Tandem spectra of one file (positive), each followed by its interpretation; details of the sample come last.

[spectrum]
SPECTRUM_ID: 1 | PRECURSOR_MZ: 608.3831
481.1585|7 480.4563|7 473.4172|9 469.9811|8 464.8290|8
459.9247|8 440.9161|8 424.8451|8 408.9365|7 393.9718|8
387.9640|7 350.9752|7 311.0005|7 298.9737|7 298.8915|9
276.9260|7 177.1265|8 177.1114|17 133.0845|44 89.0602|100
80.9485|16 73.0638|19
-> [M+NH4]+ of C26H54O14, probably HO-PEG13-OH, OCCOCCOCCOCCOCCOCCOCCOCCOCCOCCOCCOCCOCCO. Confidence 0.83. Retention time: 4.5 min.
Fragment ions: 73.0638 C4H9O+; 89.0602 C4H9O2+ from *CCOCCO; 177.1114 C8H17O4+ from *CCOCCOCCOCCO; 177.1265 C12H17O+
Chance of each structure for C26H54O14 [M+NH4]+: HO-PEG13-OH, OCCOCCOCCOCCOCCOCCOCCOCCOCCOCCOCCOCCOCCO, p=0.83; none of these, p=0.17

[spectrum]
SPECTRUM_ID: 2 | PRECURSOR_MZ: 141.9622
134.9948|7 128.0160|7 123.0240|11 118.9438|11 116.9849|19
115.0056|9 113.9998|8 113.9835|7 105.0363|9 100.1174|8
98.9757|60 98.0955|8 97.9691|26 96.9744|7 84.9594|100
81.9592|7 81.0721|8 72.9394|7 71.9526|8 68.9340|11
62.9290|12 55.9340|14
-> No annotation. Retention time: 4.3 min.

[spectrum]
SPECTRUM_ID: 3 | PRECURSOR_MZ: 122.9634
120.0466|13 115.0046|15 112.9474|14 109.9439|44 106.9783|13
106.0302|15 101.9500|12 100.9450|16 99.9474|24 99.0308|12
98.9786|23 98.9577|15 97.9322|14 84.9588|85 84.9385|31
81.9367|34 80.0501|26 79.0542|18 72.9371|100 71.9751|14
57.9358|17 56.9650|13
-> Unknown. Retention time: 4.2 min.

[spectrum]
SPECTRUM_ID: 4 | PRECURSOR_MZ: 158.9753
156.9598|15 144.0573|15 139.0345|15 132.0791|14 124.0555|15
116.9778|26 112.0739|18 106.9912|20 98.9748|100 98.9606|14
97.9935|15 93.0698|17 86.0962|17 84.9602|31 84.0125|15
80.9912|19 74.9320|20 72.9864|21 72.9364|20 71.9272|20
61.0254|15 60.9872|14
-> Not annotated. Retention time: 4.7 min.

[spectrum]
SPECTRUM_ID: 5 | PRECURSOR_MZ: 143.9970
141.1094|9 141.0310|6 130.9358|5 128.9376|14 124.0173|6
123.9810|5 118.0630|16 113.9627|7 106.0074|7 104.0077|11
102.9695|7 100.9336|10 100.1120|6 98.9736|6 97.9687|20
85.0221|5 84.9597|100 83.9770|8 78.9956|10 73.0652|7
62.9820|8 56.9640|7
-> No annotation. Retention time: 4.6 min.

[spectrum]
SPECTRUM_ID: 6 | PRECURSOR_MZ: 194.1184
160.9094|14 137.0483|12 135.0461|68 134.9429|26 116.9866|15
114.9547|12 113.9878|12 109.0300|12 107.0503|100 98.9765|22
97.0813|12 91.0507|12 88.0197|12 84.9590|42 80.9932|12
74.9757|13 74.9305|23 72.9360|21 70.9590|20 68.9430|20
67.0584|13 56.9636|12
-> C11H16NO2+; most likely C11H15NO2 as [M+H]+. No structure assigned. Some main peaks are unassigned, so the spectrum may be mixed. Retention time: 4.5 min.

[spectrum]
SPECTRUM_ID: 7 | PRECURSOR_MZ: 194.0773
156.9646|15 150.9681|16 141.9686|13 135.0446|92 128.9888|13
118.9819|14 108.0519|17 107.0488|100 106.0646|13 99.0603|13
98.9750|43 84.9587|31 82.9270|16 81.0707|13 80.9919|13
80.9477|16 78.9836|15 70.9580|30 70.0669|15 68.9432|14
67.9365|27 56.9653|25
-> No confident match or formula. Retention time: 4.4 min.

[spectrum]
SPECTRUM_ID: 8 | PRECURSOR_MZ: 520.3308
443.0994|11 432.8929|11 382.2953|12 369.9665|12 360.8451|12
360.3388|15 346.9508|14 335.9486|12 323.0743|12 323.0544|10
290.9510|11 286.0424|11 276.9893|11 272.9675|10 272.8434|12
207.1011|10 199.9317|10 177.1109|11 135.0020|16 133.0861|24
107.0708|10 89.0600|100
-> [M+NH4]+ of C22H46O12, probably undecaethylene glycol, OCCOCCOCCOCCOCCOCCOCCOCCOCCOCCOCCO. Retention time: 4.3 min.

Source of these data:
This injection: run type: blank
Data set: 20200311 Pseudomonas psychrophila sp JB418 MS2
MassIVE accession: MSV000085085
